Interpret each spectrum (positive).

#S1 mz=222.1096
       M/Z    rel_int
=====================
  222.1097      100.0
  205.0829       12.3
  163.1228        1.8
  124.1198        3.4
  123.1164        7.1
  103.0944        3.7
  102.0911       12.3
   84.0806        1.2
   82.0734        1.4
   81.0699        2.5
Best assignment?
Best ion formula, uncertain: C10H17NNaO3+. This ion alone may not settle the call. Confidence 0.85. tR 1.5 min.
Fragment ions: 222.1097 C10H17NNaO3+ (precursor); 205.0829 C10H14NaO3+ (NH3 lost); 123.1164 C9H15+ (CH2NNaO3 lost); 102.0911 C5H12NO+; 84.0806 C5H10N+; 81.0699 C6H9+

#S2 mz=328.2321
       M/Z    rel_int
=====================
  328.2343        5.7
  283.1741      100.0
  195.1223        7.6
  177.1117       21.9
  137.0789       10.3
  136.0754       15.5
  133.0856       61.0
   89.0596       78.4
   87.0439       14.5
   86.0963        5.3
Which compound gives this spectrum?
Tentatively CCOCCOCCOCCOCCOCCOCCO (C14H30O7, [M+NH4]+). Class: Organooxygen compounds. Confidence 0.61. tR 1.6 min.
Candidates for C14H30O7 [M+NH4]+, with the chance of each: CCOCCOCCOCCOCCOCCOCCO: 0.61; not listed: 0.39
Fragment ions: 328.2343 C14H34NO7+ (precursor); 283.1741 C12H27O7+ (C2H7N lost); 195.1223 C8H19O5+; 177.1117 C8H17O4+; 133.0856 C6H13O3+; 89.0596 C4H9O2+; 87.0439 C4H7O2+

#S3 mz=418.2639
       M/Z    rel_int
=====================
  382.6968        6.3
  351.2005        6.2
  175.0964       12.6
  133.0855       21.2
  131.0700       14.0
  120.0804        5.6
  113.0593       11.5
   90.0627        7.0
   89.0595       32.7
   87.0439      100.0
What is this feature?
[M+NH4]+ of C17H36O10; a weak lead is COC(O)COCCOCCOCCOCCOCCOCCOCCO or something close to it. Confidence 0.50. tR 2.0 min.
Candidates for C17H36O10 [M+NH4]+, with the chance of each: COC(O)COCCOCCOCCOCCOCCOCCOCCO: 0.17; not listed: 0.83
Fragment ions: 351.2005 C16H31O8+ (CH9NO2 lost); 175.0964 C8H15O4+; 133.0855 C6H13O3+; 131.0700 C6H11O3+; 113.0593 C6H9O2+; 89.0595 C4H9O2+; 87.0439 C4H7O2+

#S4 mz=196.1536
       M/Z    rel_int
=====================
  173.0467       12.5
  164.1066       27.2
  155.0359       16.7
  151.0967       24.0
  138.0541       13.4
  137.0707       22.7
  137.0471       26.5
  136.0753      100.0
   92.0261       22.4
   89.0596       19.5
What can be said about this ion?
Best ion formula, uncertain: C8H22NO4+. This ion alone may not settle the call. tR 0.3 min.

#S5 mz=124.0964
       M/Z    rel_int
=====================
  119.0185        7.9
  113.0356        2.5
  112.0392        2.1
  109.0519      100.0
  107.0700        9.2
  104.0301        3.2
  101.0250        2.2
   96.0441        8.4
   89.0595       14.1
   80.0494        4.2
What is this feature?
Composition C4H14NO3+; not identified further. A better scan would help confirm this. tR 0.4 min.

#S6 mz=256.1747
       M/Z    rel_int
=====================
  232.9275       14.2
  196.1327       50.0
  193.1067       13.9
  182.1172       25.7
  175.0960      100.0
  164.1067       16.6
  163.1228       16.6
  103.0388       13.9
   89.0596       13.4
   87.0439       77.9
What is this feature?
Likely pentaethylene glycol, OCCOCCOCCOCCOCCO (C10H22O6, [M+NH4]+). Class: Organooxygen compounds. A better scan would help confirm this. Confidence 0.82. tR 0.6 min.
Candidates for C10H22O6 [M+NH4]+, with the chance of each: pentaethylene glycol, OCCOCCOCCOCCOCCO: 0.82; not listed: 0.18
Fragment ions: 193.1067 C8H17O5+ (C2H9NO lost); 175.0960 C8H15O4+ (C2H11NO2 lost); 103.0388 C4H7O3+; 89.0596 C4H9O2+; 87.0439 C4H7O2+

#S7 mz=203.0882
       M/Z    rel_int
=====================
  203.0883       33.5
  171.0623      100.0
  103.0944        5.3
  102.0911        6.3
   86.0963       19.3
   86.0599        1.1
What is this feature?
Mass differences fit CH4O to 171.0623. tR 0.4 min.

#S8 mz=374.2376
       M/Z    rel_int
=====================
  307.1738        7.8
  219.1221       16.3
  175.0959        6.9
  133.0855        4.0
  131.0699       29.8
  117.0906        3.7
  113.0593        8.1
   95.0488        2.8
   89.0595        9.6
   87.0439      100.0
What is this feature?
Best ion formula, uncertain: C15H36NO9+. Confidence 0.66. tR 1.8 min.
Candidates for C15H32O9 [M+NH4]+, with the chance of each: COC(O)COCCOCCOCCOCCOCCOCCO: 0.41; not listed: 0.59
Fragment ions: 307.1738 C14H27O7+ (CH9NO2 lost); 175.0959 C8H15O4+; 133.0855 C6H13O3+; 131.0699 C6H11O3+; 113.0593 C6H9O2+; 89.0595 C4H9O2+; 87.0439 C4H7O2+

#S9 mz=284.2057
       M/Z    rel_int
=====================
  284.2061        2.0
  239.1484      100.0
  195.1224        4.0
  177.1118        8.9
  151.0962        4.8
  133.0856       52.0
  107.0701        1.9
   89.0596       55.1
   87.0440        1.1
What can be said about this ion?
Tentatively 3,6,9,12,15-Pentaoxaheptadecan-1-ol, CCOCCOCCOCCOCCOCCO (C12H26O6, [M+NH4]+). Class: Organooxygen compounds. Confidence 0.55. tR 0.7 min.
Candidates for C12H26O6 [M+NH4]+, with the chance of each: 3,6,9,12,15-Pentaoxaheptadecan-1-ol, CCOCCOCCOCCOCCOCCO: 0.55; not listed: 0.45
Fragment ions: 284.2061 C12H30NO6+ (precursor); 239.1484 C10H23O6+ (C2H7N lost); 195.1224 C8H19O5+ (C4H11NO lost); 151.0962 C6H15O4+; 133.0856 C6H13O3+; 89.0596 C4H9O2+

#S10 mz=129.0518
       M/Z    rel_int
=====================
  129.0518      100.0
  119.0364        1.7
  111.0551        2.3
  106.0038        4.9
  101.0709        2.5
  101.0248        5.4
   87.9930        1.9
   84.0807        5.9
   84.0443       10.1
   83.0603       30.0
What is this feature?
By mass alone: 84.0443 C4H6NO+, 83.0603 C4H7N2+. Commonly read as 84.0443 (glutamate or glutamine fragment), though other structures fit. tR 0.3 min.

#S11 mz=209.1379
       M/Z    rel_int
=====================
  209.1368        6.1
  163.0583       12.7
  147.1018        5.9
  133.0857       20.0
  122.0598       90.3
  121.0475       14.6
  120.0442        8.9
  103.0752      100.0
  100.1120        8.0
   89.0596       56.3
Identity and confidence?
Tentatively COCCOCCOCCOCCO (C9H20O5, [M+H]+). Class: Organooxygen compounds. A better scan would help confirm this. Confidence 0.70. tR 1.2 min.
Candidates for C9H20O5 [M+H]+, with the chance of each: COCCOCCOCCOCCO: 0.70; not listed: 0.30
Fragment ions: 209.1368 C9H21O5+ (precursor); 147.1018 C7H15O3+ (C2H6O2 lost); 133.0857 C6H13O3+ (C3H8O2 lost); 103.0752 C5H11O2+; 89.0596 C4H9O2+

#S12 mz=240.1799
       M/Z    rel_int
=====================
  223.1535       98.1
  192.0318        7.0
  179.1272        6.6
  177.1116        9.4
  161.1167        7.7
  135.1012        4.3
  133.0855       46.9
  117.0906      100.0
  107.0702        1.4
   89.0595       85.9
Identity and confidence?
Tentatively 3,6,9,12-Tetraoxatetradecan-1-ol, CCOCCOCCOCCOCCO (C10H22O5, [M+NH4]+). Class: Organooxygen compounds. Confidence 0.69. tR 1.8 min.
Candidates for C10H22O5 [M+NH4]+, with the chance of each: 3,6,9,12-Tetraoxatetradecan-1-ol, CCOCCOCCOCCOCCO: 0.69; not listed: 0.31
Fragment ions: 223.1535 C10H23O5+ (NH3 lost); 179.1272 C8H19O4+ (C2H7NO lost); 177.1116 C8H17O4+ (C2H9NO lost); 161.1167 C8H17O3+ (C2H9NO2 lost); 135.1012 C6H15O3+; 117.0906 C6H13O2+; 89.0595 C4H9O2+

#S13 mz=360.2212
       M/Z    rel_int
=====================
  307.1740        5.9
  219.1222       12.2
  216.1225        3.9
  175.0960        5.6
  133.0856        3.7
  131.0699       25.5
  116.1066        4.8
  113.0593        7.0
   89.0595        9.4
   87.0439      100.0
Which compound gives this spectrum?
By mass alone: 131.0699 C6H11O3+, 113.0593 C6H9O2+, 89.0595 C4H9O2+, 87.0439 C4H7O2+. tR 1.6 min.

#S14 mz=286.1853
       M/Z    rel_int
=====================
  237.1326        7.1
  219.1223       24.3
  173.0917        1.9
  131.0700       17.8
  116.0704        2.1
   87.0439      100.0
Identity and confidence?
Likely formula C11H24O7 ([M+NH4]+, ion C11H28NO7+). Confidence 0.71. tR 1.1 min.
Candidates for C11H24O7 [M+NH4]+, with the chance of each: COC(O)COCCOCCOCCOCCO: 0.15; not listed: 0.85
Fragment ions: 237.1326 C10H21O6+ (CH7NO lost); 219.1223 C10H19O5+ (CH9NO2 lost); 131.0700 C6H11O3+; 87.0439 C4H7O2+

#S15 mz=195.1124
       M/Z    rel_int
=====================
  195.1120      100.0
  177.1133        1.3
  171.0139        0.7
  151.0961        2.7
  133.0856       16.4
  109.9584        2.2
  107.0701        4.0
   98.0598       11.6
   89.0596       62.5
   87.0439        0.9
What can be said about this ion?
Best ion formula, uncertain: C10H15N2O2+. Confidence 0.88. tR 0.7 min.
Candidates for C10H14N2O2 [M+H]+, with the chance of each: O=C1C2CCCN2C(=O)C2CCCN12: 0.17; not listed: 0.83
Fragment ions: 195.1120 C10H15N2O2+ (precursor); 98.0598 C5H8NO+ (C5H7NO lost)

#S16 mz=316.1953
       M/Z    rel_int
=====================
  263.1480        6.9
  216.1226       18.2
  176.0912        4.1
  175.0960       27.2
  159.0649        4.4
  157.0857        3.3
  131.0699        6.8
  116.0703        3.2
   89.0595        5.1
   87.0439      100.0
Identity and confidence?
By mass alone: 131.0699 C6H11O3+, 89.0595 C4H9O2+, 87.0439 C4H7O2+. tR 1.4 min.

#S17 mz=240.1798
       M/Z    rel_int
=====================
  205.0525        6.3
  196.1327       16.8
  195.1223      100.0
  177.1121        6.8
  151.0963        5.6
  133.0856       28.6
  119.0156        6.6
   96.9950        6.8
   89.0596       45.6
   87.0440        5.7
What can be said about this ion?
[M+NH4]+ of C10H22O5; a weak lead is 3,6,9,12-Tetraoxatetradecan-1-ol, CCOCCOCCOCCOCCO or something close to it. Class: Organooxygen compounds. Confidence 0.51. tR 0.6 min.
Candidates for C10H22O5 [M+NH4]+, with the chance of each: 3,6,9,12-Tetraoxatetradecan-1-ol, CCOCCOCCOCCOCCO: 0.41; not listed: 0.59
Fragment ions: 195.1223 C8H19O5+ (C2H7N lost); 177.1121 C8H17O4+ (C2H9NO lost); 151.0963 C6H15O4+ (C4H11NO lost); 89.0596 C4H9O2+; 87.0440 C4H7O2+

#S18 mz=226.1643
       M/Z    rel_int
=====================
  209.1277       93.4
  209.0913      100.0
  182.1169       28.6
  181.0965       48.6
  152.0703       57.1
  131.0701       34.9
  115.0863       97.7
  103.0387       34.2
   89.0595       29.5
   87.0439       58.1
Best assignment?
By mass alone: 115.0863 C5H11N2O+. tR 0.5 min.

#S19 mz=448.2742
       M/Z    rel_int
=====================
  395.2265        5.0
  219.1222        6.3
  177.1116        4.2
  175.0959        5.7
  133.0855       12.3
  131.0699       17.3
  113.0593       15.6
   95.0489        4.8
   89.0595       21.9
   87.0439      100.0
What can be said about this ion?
Best ion formula, uncertain: C18H42NO11+. Confidence 0.66. tR 1.9 min.
Fragment ions: 395.2265 C18H35O9+ (2 H2O + NH3 lost); 219.1222 C10H19O5+; 177.1116 C8H17O4+; 175.0959 C8H15O4+; 133.0855 C6H13O3+; 131.0699 C6H11O3+; 113.0593 C6H9O2+; 95.0489 C6H7O+; 89.0595 C4H9O2+; 87.0439 C4H7O2+

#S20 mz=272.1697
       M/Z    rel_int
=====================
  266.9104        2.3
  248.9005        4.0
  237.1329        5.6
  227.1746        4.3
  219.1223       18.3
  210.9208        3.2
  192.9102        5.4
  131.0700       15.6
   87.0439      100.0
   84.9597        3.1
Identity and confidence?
Likely formula C10H22O7 ([M+NH4]+, ion C10H26NO7+). Confidence 0.81. tR 0.8 min.
Fragment ions: 237.1329 C10H21O6+ (H2O + NH3 lost); 219.1223 C10H19O5+ (2 H2O + NH3 lost); 131.0700 C6H11O3+; 87.0439 C4H7O2+

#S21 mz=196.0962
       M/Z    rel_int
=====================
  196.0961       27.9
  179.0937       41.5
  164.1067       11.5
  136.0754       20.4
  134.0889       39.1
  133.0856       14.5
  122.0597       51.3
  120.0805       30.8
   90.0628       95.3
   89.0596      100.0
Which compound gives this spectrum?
Likely formula C10H13NO3 ([M+H]+, ion C10H14NO3+). Confidence 0.81. tR 0.6 min.
Fragment ions: 196.0961 C10H14NO3+ (precursor); 179.0937 C10H13NO2+•; 136.0754 C8H10NO+ (C2H4O2 lost); 122.0597 C7H8NO+ (C3H6O2 lost); 120.0805 C8H10N+ (C2H4O3 lost); 89.0596 C4H9O2+

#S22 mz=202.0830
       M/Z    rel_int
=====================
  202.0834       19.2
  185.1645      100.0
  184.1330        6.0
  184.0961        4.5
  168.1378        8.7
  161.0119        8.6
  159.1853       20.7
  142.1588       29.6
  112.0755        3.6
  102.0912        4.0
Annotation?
Composition C10H13NNaO2+; not identified further. This ion alone may not settle the call. Much of the strong signal is not assigned to this ion. tR 1.2 min.

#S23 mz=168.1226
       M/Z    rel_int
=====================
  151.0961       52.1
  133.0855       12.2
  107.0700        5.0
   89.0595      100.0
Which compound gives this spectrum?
Likely Triethylene glycol, OCCOCCOCCO (C6H14O4, [M+NH4]+). Class: Organooxygen compounds. Confidence 0.81. tR 0.4 min.
Candidates for C6H14O4 [M+NH4]+, with the chance of each: Triethylene glycol, OCCOCCOCCO: 0.81; not listed: 0.19
Fragment ions: 151.0961 C6H15O4+ (NH3 lost); 133.0855 C6H13O3+ (H2O + NH3 lost); 107.0700 C4H11O3+ (C2H7NO lost); 89.0595 C4H9O2+ (C2H9NO2 lost)

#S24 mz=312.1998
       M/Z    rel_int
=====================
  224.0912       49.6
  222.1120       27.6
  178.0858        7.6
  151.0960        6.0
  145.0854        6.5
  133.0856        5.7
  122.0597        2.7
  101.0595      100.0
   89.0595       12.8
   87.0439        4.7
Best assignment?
By mass alone: 133.0856 C6H13O3+, 101.0595 C5H9O2+, 89.0595 C4H9O2+. tR 1.8 min.

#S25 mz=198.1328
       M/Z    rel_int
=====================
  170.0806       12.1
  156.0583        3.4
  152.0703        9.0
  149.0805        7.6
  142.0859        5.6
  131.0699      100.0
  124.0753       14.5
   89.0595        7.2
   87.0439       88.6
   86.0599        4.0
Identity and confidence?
Best ion formula, uncertain: C7H20NO5+. This ion alone may not settle the call. Confidence 0.78. tR 0.5 min.
Fragment ions: 149.0805 C6H13O4+ (CH7NO lost); 131.0699 C6H11O3+ (CH9NO2 lost); 89.0595 C4H9O2+; 87.0439 C4H7O2+

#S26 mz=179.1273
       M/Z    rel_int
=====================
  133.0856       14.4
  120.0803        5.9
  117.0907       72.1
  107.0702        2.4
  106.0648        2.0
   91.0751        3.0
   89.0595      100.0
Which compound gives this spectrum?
Tentatively 2-[2-(2-Ethoxyethoxy)ethoxy]ethanol, CCOCCOCCOCCO (C8H18O4, [M+H]+). Class: Organooxygen compounds. Confidence 0.60. tR 1.4 min.
Candidates for C8H18O4 [M+H]+, with the chance of each: 2-[2-(2-Ethoxyethoxy)ethoxy]ethanol, CCOCCOCCOCCO: 0.60; 2-(2-(2-ethoxyethoxy)ethoxy)ethanol, COCCOCCOCCOC: 0.10; not listed: 0.30
Fragment ions: 133.0856 C6H13O3+ (C2H6O lost); 117.0907 C6H13O2+ (C2H6O2 lost); 89.0595 C4H9O2+ (C4H10O2 lost)

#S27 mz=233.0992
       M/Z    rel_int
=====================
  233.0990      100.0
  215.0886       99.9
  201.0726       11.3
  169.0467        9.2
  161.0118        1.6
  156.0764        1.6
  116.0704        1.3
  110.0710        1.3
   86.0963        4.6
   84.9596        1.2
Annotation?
Mass differences fit H2O to 215.0886, CH4O to 201.0726. Ranked ion formulas (unconfirmed): C14H17OS+, score 0.35. tR 0.5 min.

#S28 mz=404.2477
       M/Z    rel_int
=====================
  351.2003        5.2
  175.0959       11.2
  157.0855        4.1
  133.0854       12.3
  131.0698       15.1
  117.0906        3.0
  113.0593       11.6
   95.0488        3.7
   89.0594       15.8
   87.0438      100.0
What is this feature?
By mass alone: 133.0854 C6H13O3+, 131.0698 C6H11O3+, 113.0593 C6H9O2+, 89.0594 C4H9O2+, 87.0438 C4H7O2+. Commonly read as 89.0594 (polyethylene glycol unit), though other structures fit. tR 1.8 min.

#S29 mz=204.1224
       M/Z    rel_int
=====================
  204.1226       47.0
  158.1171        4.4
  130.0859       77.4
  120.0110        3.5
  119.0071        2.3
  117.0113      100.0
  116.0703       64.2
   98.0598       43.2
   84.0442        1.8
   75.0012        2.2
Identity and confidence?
Composition C9H18NO4+; not identified further. Class: Carboxylic acids and derivatives. Confidence 1.00. tR 0.5 min.
Fragment ions: 204.1226 C9H18NO4+ (precursor); 158.1171 C8H16NO2+ (CH2O2 lost); 130.0859 C6H12NO2+ (C3H6O2 lost); 116.0703 C5H10NO2+ (C4H8O2 lost); 98.0598 C5H8NO+

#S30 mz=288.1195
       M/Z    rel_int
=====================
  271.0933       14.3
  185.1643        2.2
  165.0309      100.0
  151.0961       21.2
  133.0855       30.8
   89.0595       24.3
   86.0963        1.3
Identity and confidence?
Composition C14H19NNaO4+; not identified further. This ion alone may not settle the call. Much of the strong signal is not assigned to this ion. tR 1.8 min.

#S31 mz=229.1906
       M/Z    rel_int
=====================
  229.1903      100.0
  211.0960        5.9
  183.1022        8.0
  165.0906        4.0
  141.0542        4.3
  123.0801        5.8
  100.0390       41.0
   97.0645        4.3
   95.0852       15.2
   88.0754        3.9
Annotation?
Best ion formula, uncertain: C12H25N2O2+. Confidence 0.79. tR 1.9 min.
Fragment ions: 229.1903 C12H25N2O2+ (precursor); 123.0801 C8H11O+; 100.0390 C4H6NO2+; 97.0645 C6H9O+; 95.0852 C7H11+; 88.0754 C4H10NO+

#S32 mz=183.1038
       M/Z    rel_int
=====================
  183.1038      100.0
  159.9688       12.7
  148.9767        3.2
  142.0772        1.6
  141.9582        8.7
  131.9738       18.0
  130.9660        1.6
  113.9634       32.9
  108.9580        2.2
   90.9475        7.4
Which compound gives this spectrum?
Reads as inorganic or metal-containing ion. Confidence 0.80. tR 2.0 min.

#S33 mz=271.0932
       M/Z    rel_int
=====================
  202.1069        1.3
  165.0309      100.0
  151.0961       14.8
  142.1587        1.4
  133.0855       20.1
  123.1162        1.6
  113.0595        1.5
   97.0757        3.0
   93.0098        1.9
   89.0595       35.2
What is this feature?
Best ion formula, uncertain: C14H16NaO4+. This ion alone may not settle the call. Confidence 0.85. tR 1.8 min.
Fragment ions: 165.0309 C10H6NaO+

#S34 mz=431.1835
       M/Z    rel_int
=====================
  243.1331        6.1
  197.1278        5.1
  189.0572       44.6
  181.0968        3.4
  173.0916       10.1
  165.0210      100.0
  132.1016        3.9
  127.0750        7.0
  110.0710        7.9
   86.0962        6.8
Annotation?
By mass alone: 173.0916 C7H13N2O3+, 127.0750 C7H11O2+, 110.0710 C5H8N3+, 86.0962 C5H12N+. tR 1.9 min.

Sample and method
Species: Homo sapiens
Mass spectrometer: Q Exactive
Clinical group: no disease reported
Extract: methanol-water (1:1)
Method: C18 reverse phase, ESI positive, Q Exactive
Material: tooth powder
Data set: phase2 1000 teeth
Accession: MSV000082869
